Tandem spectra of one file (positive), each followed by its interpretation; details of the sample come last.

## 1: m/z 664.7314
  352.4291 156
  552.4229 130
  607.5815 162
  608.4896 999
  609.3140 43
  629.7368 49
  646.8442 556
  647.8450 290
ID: Reads as inorganic or metal-containing ion. A better scan would help confirm this. Estimated probability 0.77. It comes off at 78.5 min.

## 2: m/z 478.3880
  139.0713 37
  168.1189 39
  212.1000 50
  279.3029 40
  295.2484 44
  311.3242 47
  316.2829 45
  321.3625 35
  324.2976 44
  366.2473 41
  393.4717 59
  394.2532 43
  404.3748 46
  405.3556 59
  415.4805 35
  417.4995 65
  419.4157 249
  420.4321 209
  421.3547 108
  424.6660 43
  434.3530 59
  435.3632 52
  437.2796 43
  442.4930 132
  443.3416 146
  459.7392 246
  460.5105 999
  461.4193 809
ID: Best ion formula, uncertain: C29H52NO4+. A better scan would help confirm this. Some main peaks are unassigned, so the spectrum may be mixed. It comes off at 78.4 min.

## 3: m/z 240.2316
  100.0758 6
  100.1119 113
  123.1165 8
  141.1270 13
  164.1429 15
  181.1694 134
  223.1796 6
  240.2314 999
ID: Best ion formula, uncertain: C15H30NO+. It comes off at 78.0 min.

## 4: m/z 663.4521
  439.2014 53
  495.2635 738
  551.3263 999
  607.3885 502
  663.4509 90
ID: [M+H]+ of C42H63O4P; probably Tris(2,4-di-tert-butylphenyl)phosphate, CC(C)(C)c1ccc(OP(=O)(Oc2ccc(C(C)(C)C)cc2C(C)(C)C)Oc2ccc(C(C)(C)C)cc2C(C)(C)C)c(C(C)(C)C)c1 or a near isomer. Class: Organic phosphoric acids and derivatives. Estimated probability 0.75. It comes off at 78.5 min.
Assigned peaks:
439.2014 C26H32O4P+
495.2635 C30H40O4P+
551.3263 C34H48O4P+
607.3885 C38H56O4P+ (loss of C4H8)
663.4509 C42H64O4P+ (precursor)
Candidates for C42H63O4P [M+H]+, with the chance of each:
Tris(2,4-di-tert-butylphenyl)phosphate, CC(C)(C)c1ccc(OP(=O)(Oc2ccc(C(C)(C)C)cc2C(C)(C)C)Oc2ccc(C(C)(C)C)cc2C(C)(C)C)c(C(C)(C)C)c1, p=49%
tris(3,5-ditert-butylphenyl) phosphate, CC(C)(C)c1cc(OP(=O)(Oc2cc(C(C)(C)C)cc(C(C)(C)C)c2)Oc2cc(C(C)(C)C)cc(C(C)(C)C)c2)cc(C(C)(C)C)c1, p=4%
something else, p=47%

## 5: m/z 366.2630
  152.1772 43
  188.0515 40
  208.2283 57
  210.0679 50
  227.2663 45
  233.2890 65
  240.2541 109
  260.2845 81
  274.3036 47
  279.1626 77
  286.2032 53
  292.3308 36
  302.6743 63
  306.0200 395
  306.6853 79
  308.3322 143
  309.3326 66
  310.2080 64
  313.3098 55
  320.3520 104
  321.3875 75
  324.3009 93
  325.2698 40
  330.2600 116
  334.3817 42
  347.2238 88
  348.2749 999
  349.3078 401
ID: Best ion formula, uncertain: C21H36NO4+. Some main peaks are unassigned, so the spectrum may be mixed. It comes off at 78.3 min.

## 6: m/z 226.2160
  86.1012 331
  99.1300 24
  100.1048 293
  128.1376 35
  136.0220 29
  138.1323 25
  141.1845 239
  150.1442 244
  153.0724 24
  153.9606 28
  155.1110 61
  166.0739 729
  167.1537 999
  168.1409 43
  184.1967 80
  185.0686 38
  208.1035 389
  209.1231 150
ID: Best ion formula, uncertain: C14H28NO+. A better scan would help confirm this. Some main peaks are unassigned, so the spectrum may be mixed. It comes off at 79.1 min.

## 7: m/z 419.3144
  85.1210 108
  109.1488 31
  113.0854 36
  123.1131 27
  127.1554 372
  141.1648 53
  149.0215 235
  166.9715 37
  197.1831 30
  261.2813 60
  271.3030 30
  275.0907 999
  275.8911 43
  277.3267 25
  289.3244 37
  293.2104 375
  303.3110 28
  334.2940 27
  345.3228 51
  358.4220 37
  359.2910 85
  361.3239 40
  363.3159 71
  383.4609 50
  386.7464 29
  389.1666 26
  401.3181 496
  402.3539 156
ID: Best ion formula, uncertain: C26H43O4+. A better scan would help confirm this. Some main peaks are unassigned, so the spectrum may be mixed. It comes off at 78.3 min.

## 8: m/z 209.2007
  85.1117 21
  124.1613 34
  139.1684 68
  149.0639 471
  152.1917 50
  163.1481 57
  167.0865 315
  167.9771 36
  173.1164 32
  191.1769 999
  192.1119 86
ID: The ion is C13H25N2+. A better scan would help confirm this. Some main peaks are unassigned, so the spectrum may be mixed. It comes off at 78.7 min.

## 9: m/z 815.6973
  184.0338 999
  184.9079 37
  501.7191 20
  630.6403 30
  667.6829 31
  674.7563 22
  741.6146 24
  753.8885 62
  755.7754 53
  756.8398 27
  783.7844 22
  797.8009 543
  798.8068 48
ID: Best ion formula, uncertain: C47H96N2O6P+. A better scan would help confirm this. Some main peaks are unassigned, so the spectrum may be mixed. It comes off at 78.1 min.

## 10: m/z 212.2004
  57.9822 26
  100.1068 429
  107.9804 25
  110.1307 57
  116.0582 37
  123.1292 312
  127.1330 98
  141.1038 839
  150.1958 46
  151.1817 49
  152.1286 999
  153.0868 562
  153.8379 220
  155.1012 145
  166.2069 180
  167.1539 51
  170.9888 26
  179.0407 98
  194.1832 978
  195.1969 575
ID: Best ion formula, uncertain: C13H26NO+. Some main peaks are unassigned, so the spectrum may be mixed. It comes off at 79.1 min.

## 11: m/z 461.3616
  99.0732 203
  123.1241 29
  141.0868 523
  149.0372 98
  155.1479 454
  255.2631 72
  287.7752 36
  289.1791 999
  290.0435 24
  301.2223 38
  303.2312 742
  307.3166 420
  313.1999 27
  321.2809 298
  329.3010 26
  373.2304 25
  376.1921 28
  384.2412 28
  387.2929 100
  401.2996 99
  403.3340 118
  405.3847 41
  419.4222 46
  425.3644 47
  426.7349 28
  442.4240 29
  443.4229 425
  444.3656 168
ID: Best ion formula, uncertain: C29H49O4+. It comes off at 78.9 min.

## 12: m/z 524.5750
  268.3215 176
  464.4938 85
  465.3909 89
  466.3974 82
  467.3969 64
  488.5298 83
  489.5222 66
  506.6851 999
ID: Best ion formula, uncertain: C35H74NO+. It comes off at 78.3 min.

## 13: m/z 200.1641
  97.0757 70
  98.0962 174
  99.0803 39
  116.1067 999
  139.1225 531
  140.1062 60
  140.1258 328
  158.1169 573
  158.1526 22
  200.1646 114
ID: Likely formula C11H21NO2 ([M+H]+, ion C11H22NO2+). Estimated probability 0.74. It comes off at 78.6 min.
Assigned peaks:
98.0962 C6H12N+
116.1067 C6H14NO+ (loss of C5H8O)
140.1062 C8H14NO+ (loss of C3H8O)
158.1169 C8H16NO2+ (loss of C3H6)
200.1646 C11H22NO2+ (precursor)

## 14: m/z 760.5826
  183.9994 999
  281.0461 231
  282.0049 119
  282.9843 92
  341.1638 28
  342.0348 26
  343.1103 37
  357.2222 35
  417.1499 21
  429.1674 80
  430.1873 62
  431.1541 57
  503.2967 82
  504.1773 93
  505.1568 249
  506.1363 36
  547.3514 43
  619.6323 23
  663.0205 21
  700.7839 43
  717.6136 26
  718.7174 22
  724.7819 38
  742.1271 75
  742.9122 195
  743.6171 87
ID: Best ion formula, uncertain: C42H83NO8P+. Class: Glycerophospholipids. Estimated probability 0.83. It comes off at 78.5 min.
Assigned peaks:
183.9994 C3H7NO6P+

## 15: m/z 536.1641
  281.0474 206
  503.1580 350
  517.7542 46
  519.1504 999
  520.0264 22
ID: Reads as siloxane background ion. A better scan would help confirm this. Estimated probability 0.93. It comes off at 78.4 min.

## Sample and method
Sample origin: Homo sapiens
Acquired on: LTQ Orbitrap Velos
Preparation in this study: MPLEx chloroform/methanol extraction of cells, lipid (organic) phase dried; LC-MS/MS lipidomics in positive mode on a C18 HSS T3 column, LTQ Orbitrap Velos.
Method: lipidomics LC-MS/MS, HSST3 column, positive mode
Treatment: mock infection (control)
Material: primary lung fibroblasts
Time: 0 h
Dataset: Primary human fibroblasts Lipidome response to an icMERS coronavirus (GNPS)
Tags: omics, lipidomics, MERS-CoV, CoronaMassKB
